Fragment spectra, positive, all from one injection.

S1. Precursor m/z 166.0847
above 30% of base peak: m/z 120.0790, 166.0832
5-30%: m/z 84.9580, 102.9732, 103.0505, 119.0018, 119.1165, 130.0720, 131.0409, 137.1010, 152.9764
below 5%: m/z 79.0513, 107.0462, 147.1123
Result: Tentative composition C7H13NNaO2+. A better scan would help confirm this. Estimated probability 0.73. RT 0.6 min.
Assigned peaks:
- 107.0462 C5H8NaO+ (loss of C2H5NO)
- 120.0790 C6H11NNa+ (loss of CH2O2)
- 166.0832 C7H13NNaO2+ (precursor)

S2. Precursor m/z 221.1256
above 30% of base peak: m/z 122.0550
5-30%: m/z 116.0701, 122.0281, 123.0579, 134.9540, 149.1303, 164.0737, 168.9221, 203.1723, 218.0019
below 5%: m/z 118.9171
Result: The ion is C10H18N2NaO2+. A better scan would help confirm this. Some main peaks are unassigned, so the spectrum may be mixed. RT 0.6 min.

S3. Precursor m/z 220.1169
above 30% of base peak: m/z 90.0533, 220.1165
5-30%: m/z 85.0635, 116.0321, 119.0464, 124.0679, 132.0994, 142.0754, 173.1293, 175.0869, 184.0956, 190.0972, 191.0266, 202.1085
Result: Likely formula C9H17NO5 ([M+H]+, ion C9H18NO5+). RT 0.8 min.

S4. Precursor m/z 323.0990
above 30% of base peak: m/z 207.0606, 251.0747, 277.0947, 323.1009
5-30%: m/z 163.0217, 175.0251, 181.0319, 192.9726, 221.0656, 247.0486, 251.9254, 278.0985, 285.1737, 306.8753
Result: Tentative composition C11H20N2O7P+. A better scan would help confirm this. RT 1.8 min.

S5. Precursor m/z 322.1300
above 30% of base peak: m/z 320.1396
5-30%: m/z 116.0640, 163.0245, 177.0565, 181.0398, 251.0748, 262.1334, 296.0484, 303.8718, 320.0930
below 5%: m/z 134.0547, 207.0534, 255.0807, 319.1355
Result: Tentative composition C17H16N5O2+. A better scan would help confirm this. RT 2.1 min.

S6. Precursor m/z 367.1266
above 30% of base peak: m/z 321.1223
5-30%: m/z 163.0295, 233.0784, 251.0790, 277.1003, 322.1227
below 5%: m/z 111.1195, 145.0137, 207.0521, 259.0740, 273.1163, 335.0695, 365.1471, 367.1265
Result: Likely formula C18H17F3N2O3 ([M+H]+, ion C18H18F3N2O3+). A better scan would help confirm this. Estimated probability 0.80. RT 2.2 min.
Assigned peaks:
- 233.0784 C11H12F3O2+
- 251.0790 C13H10F3N2+
- 259.0740 C16H10F3+
- 321.1223 C17H16F3N2O+ (loss of CH2O2)
- 367.1265 C18H18F3N2O3+ (precursor)
Candidates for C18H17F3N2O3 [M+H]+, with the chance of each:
- 0.25 Ridogrel, O=C(O)CCCCON=C(c1cccnc1)c1cccc(C(F)(F)F)c1
- 0.75 none of these

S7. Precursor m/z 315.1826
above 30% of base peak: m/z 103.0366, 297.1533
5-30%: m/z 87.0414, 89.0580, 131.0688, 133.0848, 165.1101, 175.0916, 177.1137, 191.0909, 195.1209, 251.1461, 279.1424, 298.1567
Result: Likely magnesium adduct ion: MgC15H31O3S+. Estimated probability 0.50. RT 2.2 min.

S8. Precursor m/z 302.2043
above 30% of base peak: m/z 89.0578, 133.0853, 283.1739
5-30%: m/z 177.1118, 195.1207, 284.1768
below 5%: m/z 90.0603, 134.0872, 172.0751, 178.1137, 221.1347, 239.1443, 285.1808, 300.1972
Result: Likely magnesium adduct ion: MgC16H31O2Na+. Estimated probability 0.53. RT 2.2 min.

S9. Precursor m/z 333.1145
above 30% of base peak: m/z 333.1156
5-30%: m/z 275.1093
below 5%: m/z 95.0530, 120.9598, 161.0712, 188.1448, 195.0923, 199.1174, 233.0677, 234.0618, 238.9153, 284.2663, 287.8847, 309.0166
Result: Tentative composition C12H22NaO9+. A better scan would help confirm this. RT 2.2 min.

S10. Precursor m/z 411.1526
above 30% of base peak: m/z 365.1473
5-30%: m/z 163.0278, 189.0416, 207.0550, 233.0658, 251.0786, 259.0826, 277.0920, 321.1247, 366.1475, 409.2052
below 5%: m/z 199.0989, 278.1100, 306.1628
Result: Likely formula C22H22N2O6 ([M+H]+, ion C22H23N2O6+). A better scan would help confirm this. Estimated probability 0.70. RT 2.3 min.
Assigned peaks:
- 207.0550 C13H7N2O+
- 251.0786 C12H13NO5+•
- 321.1247 C19H17N2O3+ (loss of C3H6O3)
- 365.1473 C21H21N2O4+ (loss of CH2O2)
Candidates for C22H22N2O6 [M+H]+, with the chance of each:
- 0.14 COc1cccc(C2NC(C)(C(=O)O)C3C(=O)N(Cc4ccccc4)C(=O)C23)c1O
- 0.14 COc1cccc(C2NC(Cc3ccccc3)(C(=O)O)C3C(=O)N(C)C(=O)C23)c1O
- 0.10 CCC1(C(=O)O)NC(c2cccc(OC)c2O)C2C(=O)N(c3ccccc3)C(=O)C21
- 0.62 none of these

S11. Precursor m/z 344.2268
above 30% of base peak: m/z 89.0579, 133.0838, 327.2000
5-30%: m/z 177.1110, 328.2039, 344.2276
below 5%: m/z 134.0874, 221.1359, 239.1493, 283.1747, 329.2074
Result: Likely heptaethylene glycol, OCCOCCOCCOCCOCCOCCOCCO (C14H30O8, [M+NH4]+). A better scan would help confirm this. Estimated probability 0.89. RT 2.4 min.
Assigned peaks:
- 177.1110 C8H17O4+ (piece *CCOCCOCCOCCO)
- 327.2000 C14H31O8+ (loss of NH3)
- 344.2276 C14H34NO8+ (precursor)
Candidates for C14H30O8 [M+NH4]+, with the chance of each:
- 0.89 heptaethylene glycol, OCCOCCOCCOCCOCCOCCOCCO
- 0.11 none of these

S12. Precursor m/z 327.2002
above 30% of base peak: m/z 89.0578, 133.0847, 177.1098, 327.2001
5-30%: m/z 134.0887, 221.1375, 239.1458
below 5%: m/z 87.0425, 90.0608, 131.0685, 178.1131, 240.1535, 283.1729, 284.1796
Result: Tentative composition C14H31O8+. A better scan would help confirm this. RT 2.4 min.

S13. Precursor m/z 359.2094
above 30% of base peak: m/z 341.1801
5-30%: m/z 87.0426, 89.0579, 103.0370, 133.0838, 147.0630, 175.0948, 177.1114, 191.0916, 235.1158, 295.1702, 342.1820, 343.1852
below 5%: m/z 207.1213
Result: Likely magnesium adduct ion: MgC17H35O4S+. Estimated probability 0.81. RT 2.4 min.

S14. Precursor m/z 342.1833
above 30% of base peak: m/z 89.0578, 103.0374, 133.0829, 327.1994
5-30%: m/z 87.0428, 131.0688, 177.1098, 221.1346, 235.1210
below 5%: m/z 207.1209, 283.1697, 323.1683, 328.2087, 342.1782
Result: Likely magnesium adduct ion: MgC18H28N3S+. Estimated probability 0.64. RT 2.4 min.

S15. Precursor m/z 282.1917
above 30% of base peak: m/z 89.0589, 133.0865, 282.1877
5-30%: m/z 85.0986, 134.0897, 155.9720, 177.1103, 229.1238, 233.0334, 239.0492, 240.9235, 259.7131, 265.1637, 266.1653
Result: Precursor loses NH3 to 265.1637. Low-mass fragments fit 133.0865 C6H13O3+, 89.0589 C4H9O2+. Commonly read as 133.0865 (polyethylene glycol unit), 89.0589 (polyethylene glycol unit), though other structures fit. Ranked ion formulas (unconfirmed): C12H28NO6+ (score 0.30, explains 30%). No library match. RT 2.4 min.

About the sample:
Sample origin: Homo sapiens
Mass spectrometer: maXis impact HD
Material: stool (fecal swab)
Extract: 90% ethanol-water
Method: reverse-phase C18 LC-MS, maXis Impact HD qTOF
Study: American Gut Phase 1 - Metabolomics
Tags: human, stool, fecal, metabolome
Accession: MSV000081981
